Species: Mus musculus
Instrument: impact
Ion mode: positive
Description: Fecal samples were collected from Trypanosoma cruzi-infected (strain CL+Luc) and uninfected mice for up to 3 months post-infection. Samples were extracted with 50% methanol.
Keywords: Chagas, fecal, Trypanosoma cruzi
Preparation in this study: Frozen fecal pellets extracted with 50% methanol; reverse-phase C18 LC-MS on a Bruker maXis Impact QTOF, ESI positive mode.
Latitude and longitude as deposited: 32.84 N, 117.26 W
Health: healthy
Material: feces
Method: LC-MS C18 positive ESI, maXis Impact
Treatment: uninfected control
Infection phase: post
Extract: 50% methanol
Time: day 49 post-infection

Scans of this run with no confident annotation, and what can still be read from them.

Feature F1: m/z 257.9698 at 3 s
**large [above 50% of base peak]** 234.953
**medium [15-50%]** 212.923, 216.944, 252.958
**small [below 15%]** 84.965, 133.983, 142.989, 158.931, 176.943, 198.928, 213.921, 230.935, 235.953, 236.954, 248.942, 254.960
Reads as inorganic or metal-containing ion. Estimated probability 0.80.

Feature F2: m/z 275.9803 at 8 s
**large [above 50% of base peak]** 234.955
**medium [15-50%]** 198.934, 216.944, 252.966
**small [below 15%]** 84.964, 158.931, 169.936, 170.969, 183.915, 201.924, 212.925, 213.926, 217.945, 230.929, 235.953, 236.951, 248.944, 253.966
Reads as inorganic or metal-containing ion. Estimated probability 0.80.

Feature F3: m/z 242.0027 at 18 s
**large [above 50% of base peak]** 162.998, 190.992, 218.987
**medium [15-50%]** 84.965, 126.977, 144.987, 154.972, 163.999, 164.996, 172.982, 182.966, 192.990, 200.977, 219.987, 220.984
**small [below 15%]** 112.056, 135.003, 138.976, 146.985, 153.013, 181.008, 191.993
Reads as inorganic or metal-containing ion. Estimated probability 0.80.

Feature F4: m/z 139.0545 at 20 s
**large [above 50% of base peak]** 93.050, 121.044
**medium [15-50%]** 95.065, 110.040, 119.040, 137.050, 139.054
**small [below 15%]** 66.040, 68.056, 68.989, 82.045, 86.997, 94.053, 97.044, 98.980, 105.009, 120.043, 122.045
Mass differences fit H2O to 121.044, CO2 to 95.065.

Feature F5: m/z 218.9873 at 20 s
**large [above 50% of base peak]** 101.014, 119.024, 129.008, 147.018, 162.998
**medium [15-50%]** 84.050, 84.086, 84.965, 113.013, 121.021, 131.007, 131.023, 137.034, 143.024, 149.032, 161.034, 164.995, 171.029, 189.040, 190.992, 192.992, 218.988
Mass differences fit CO to 190.992.

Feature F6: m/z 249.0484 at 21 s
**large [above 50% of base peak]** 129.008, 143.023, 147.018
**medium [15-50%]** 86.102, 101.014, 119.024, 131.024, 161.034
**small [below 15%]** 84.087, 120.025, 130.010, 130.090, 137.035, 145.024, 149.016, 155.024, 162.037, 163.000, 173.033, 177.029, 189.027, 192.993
Likely calcium adduct ion: CaC11H14N2Cl+. Estimated probability 0.58.

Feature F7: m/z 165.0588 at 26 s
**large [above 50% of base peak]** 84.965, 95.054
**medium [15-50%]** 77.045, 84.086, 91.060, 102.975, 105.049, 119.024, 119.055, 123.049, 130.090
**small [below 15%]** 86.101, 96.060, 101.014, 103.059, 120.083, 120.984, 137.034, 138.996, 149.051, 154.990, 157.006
Reads as inorganic or metal-containing ion. A better scan would help confirm this. Estimated probability 0.69.

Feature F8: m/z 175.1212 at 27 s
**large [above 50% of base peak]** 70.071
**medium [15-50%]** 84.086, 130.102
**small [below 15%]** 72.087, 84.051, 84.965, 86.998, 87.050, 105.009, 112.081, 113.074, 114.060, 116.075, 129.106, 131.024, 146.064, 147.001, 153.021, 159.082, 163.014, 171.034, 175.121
Best ion formula, uncertain: C6H15N4O2+. The call may need more than this one scan. Some main peaks are unassigned, so the spectrum may be mixed.
